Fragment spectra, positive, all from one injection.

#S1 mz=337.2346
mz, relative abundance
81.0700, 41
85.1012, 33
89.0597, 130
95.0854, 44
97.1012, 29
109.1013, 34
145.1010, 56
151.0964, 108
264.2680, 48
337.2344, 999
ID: Ion formula probably C18H34NaO4+. This spectrum alone may not be enough to confirm it. Elutes at 398 s.

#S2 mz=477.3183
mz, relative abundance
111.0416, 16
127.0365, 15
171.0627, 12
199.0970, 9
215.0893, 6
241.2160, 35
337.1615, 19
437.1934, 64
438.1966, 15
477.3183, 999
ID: C26H46NaO6+; most likely C26H46O6 as [M+Na]+. No structure assigned. Likely class: Benzene and substituted derivatives. Elutes at 401 s.

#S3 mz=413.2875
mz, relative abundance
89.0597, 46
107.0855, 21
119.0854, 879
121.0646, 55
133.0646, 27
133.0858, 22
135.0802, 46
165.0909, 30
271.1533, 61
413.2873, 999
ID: Small ions: 119.0854 C9H11+, 89.0597 C4H9O2+. Formula candidates: C23H41O6+, score 0.32. Elutes at 401 s.

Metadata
Listed for the study as a whole: Homo sapiens, Propionibacterium acnes
Instrument: Q Exactive
Preparation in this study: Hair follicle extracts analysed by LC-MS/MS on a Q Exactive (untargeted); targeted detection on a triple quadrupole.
Study: hair follicles propimycin detection
